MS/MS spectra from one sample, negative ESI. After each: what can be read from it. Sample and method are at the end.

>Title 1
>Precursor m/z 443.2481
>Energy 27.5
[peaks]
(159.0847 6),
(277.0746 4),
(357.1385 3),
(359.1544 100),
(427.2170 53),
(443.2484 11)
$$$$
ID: Tentative formulas, best first: C23H39O6S- (93% of fragment height); C24H35N4O2S- (86% of fragment height).

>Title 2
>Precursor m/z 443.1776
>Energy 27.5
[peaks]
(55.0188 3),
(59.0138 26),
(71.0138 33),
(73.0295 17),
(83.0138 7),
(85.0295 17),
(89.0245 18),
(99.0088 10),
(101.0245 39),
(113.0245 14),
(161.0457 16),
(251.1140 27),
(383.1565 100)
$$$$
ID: C17H31O13-; most likely C15H28O11 as [M+CH3COO]-. No structure assigned.
Peaks:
- 383.1565: C15H27O11- (C2H4O2 lost)
- 251.1140: C10H19O7- (C7H12O6 lost)
- 161.0457: C6H9O5-
- 113.0245: C5H5O3-
- 101.0245: C4H5O3-
- 99.0088: C4H3O3-
- 89.0245: C3H5O3-
- 85.0295: C4H5O2-
- 83.0138: C4H3O2-
- 73.0295: C3H5O2-
- 71.0138: C3H3O2-
- 59.0138: C2H3O2-

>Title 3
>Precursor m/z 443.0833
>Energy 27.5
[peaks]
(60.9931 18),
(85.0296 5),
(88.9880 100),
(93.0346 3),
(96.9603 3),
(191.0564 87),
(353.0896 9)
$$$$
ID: Best ion formula, uncertain: C18H19O13-.
Peaks:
- 191.0564: C7H11O6-
- 88.9880: C2HO4-
- 85.0296: C4H5O2-
- 60.9931: CHO3-

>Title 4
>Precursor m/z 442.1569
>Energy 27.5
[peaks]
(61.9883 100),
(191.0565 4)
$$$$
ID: Tentative formulas, best first: C16H28NO13- (88% of fragment height); C17H32NO8S2- (88% of fragment height).

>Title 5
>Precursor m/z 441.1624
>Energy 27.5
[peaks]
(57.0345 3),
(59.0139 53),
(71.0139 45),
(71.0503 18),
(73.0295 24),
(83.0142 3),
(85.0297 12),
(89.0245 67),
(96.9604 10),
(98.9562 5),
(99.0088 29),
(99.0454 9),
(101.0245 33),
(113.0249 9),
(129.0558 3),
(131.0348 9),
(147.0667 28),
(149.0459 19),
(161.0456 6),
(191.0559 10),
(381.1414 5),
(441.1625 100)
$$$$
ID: Tentative formulas, best first: C18H25N4O9- (93% of fragment height); C17H29O13- (93% of fragment height). If right, neutral C18H26N4O9, [M-H]-. Assuming C18H25N4O9-: main product ions: 381.1414 C16H21N4O7-, 191.0559 C7H11O6-, 161.0456 C6H9O5-, 149.0459 C5H9O5-, 147.0667 C6H11O4-, 131.0348 C5H7O4-, 129.0558 C6H9O3-, 113.0249 C5H5O3-, 101.0245 C4H5O3-, 99.0454 C5H7O2-, 99.0088 C4H3O3-, 89.0245 C3H5O3-, 85.0297 C4H5O2-, 83.0142 C4H3O2-, 73.0295 C3H5O2-, 71.0503 C4H7O-, 71.0139 C3H3O2-, 59.0139 C2H3O2-, 57.0345 C3H5O-.

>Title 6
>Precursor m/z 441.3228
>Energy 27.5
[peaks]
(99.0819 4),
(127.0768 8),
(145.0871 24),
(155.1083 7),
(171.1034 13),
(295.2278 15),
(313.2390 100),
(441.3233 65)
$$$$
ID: Tentative formulas, best first: C25H45O6- (72% of fragment height); C26H41N4O2- (63% of fragment height). Assuming C25H45O6-: main product ions: 313.2390 C18H33O4-, 295.2278 C18H31O3-, 171.1034 C9H15O3-, 155.1083 C9H15O2-, 145.0871 C7H13O3-, 127.0768 C7H11O2-.

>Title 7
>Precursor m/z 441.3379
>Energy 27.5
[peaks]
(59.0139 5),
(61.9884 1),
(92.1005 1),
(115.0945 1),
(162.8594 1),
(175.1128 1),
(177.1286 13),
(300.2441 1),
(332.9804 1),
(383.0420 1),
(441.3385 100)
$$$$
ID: Best ion formula, uncertain: C29H45O3-.
Peaks:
- 441.3385: precursor
- 177.1286: C12H17O-
- 175.1128: C12H15O-
- 59.0139: C2H3O2-

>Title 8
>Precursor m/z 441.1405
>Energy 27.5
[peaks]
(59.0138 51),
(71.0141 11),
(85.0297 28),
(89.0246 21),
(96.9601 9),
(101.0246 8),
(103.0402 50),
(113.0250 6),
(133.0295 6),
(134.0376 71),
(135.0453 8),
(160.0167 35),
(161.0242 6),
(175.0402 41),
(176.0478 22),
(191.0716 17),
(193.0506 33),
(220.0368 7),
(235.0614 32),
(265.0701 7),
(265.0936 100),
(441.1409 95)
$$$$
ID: Tentatively COc1cc(C=CC(=O)OCC2OC(OC(C)(C)C(=O)O)C(O)C(O)C2O)ccc1O or a related isomer (C20H26O11, [M-H]-).
Ranked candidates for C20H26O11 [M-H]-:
- COc1cc(C=CC(=O)OCC2OC(OC(C)(C)C(=O)O)C(O)C(O)C2O)ccc1O (0.35)
- something else (0.65)
Peaks:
- 441.1409: precursor
- 265.0936: C10H17O8- (C10H8O3 lost)
- 235.0614: C12H11O5-
- 193.0506: C10H9O4-
- 191.0716: C11H11O3-
- 176.0478: C10H8O3-•
- 175.0402: C10H7O3-
- 161.0242: C9H5O3-
- 135.0453: C8H7O2-
- 134.0376: C8H6O2-•
- 133.0295: C8H5O2-
- 113.0250: C5H5O3-
- 103.0402: C4H7O3-
- 101.0246: C4H5O3-
- 89.0246: C3H5O3-
- 85.0297: C4H5O2-
- 71.0141: C3H3O2-
- 59.0138: C2H3O2-

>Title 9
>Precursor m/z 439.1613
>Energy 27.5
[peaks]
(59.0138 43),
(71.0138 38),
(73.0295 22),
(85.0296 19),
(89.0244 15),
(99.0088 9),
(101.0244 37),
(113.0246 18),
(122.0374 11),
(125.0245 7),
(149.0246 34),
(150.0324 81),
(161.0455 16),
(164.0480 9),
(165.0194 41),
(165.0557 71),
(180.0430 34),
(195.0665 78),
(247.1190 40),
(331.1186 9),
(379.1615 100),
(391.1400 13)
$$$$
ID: Best ion formula, uncertain: C21H27O10-.
Peaks:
- 391.1400: C20H23O8- (CH4O2 lost)
- 331.1186: C18H19O6- (C3H8O4 lost)
- 247.1190: C11H19O6- (C10H8O4 lost)
- 195.0665: C10H11O4-
- 180.0430: C9H8O4-•
- 165.0557: C9H9O3-
- 165.0194: C8H5O4-
- 161.0455: C6H9O5-
- 150.0324: C8H6O3-•
- 149.0246: C8H5O3-
- 125.0245: C6H5O3-
- 122.0374: C7H6O2-•
- 113.0246: C5H5O3-
- 101.0244: C4H5O3-
- 99.0088: C4H3O3-
- 89.0244: C3H5O3-
- 85.0296: C4H5O2-
- 73.0295: C3H5O2-
- 71.0138: C3H3O2-
- 59.0138: C2H3O2-

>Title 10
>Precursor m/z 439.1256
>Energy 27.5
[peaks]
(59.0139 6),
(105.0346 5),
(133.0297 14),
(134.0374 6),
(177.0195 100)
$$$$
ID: Small ions: 59.0139 C2H3O2-. Tentative formulas, best first: C20H23O11- (100% of fragment height).

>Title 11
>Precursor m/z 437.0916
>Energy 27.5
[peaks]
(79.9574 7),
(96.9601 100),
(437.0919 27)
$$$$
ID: C20H21O9S-; most likely C20H22O9S as [M-H]-. No structure assigned.
Ranked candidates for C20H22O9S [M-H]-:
- COc1cc(C2Oc3c(OC)cc(C=CCO)cc3C2COS(=O)(=O)O)ccc1O (in silico) (0.11)
- COc1cc2ccc1Oc1cc(ccc1O)C(O)CC(=O)CCCC2OS(=O)(=O)O (0.03)
- COc1cc(C2Oc3c(OC)cc(C4(O)CC4)cc3C2COS(=O)(=O)O)ccc1O (in silico) (0.03)
- something else (0.83)
Peaks:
- 437.0919: precursor
- 96.9601: HO4S-

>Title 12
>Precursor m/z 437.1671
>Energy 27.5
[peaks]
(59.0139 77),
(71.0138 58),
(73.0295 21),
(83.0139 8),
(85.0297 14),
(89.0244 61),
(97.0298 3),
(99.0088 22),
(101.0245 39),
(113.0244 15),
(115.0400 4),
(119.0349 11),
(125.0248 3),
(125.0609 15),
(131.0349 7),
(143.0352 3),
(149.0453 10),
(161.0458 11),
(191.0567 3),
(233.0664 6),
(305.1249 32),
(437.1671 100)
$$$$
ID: Best ion formula, uncertain: C18H29O12-.
Peaks:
- 437.1671: precursor
- 305.1249: C13H21O8- (C5H8O4 lost)
- 233.0664: C9H13O7-
- 161.0458: C6H9O5-
- 149.0453: C5H9O5-
- 143.0352: C6H7O4-
- 131.0349: C5H7O4-
- 125.0609: C7H9O2-
- 125.0248: C6H5O3-
- 119.0349: C4H7O4-
- 115.0400: C5H7O3-
- 113.0244: C5H5O3-
- 101.0245: C4H5O3-
- 99.0088: C4H3O3-
- 97.0298: C5H5O2-
- 89.0244: C3H5O3-
- 85.0297: C4H5O2-
- 83.0139: C4H3O2-
- 73.0295: C3H5O2-
- 71.0138: C3H3O2-
- 59.0139: C2H3O2-

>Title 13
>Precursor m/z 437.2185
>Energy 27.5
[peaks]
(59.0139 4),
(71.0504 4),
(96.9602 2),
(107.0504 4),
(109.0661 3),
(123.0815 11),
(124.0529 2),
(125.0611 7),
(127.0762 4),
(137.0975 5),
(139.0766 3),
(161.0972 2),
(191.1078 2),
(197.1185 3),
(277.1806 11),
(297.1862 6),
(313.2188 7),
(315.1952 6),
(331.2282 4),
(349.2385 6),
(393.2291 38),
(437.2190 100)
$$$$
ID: Best ion formula, uncertain: C23H33O8-.
Peaks:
- 437.2190: precursor
- 393.2291: C22H33O6- (CO2 lost)
- 349.2385: C21H33O4- (C2O4 lost)
- 331.2282: C21H31O3- (C2H2O5 lost)
- 297.1862: C20H25O2- (C3H8O6 lost)
- 277.1806: C17H25O3- (C6H8O5 lost)
- 197.1185: C11H17O3-
- 191.1078: C12H15O2-
- 161.0972: C11H13O-
- 139.0766: C8H11O2-
- 137.0975: C9H13O-
- 127.0762: C7H11O2-
- 125.0611: C7H9O2-
- 123.0815: C8H11O-
- 109.0661: C7H9O-
- 107.0504: C7H7O-
- 71.0504: C4H7O-
- 59.0139: C2H3O2-

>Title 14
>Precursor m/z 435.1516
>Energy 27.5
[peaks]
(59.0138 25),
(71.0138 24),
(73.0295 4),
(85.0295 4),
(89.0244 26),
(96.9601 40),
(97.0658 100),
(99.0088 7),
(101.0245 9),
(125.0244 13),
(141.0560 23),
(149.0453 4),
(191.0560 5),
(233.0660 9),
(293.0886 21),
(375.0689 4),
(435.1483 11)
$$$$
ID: Best ion formula, uncertain: C18H27O12-.
Peaks:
- 435.1483: precursor
- 293.0886: C11H17O9- (C7H10O3 lost)
- 233.0660: C9H13O7-
- 191.0560: C7H11O6-
- 149.0453: C5H9O5-
- 141.0560: C7H9O3-
- 125.0244: C6H5O3-
- 101.0245: C4H5O3-
- 99.0088: C4H3O3-
- 97.0658: C6H9O-
- 89.0244: C3H5O3-
- 73.0295: C3H5O2-
- 71.0138: C3H3O2-
- 59.0138: C2H3O2-

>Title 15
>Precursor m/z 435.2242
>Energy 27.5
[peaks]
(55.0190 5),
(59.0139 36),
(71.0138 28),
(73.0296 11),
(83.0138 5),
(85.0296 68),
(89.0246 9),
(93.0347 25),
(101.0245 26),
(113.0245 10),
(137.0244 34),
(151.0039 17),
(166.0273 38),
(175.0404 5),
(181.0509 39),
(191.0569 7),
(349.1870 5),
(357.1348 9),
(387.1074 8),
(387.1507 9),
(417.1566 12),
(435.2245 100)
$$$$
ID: Small ions: 113.0245 C5H5O3-, 101.0245 C4H5O3-, 93.0347 C6H5O-, 89.0246 C3H5O3-, 85.0296 C4H5O2-, 83.0138 C4H3O2-, 73.0296 C3H5O2-, 71.0138 C3H3O2-, 59.0139 C2H3O2-, 55.0190 C3H3O-.

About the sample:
Species named by the depositors: Crataegus pinnatifida
Instrument: Q Exactive
Data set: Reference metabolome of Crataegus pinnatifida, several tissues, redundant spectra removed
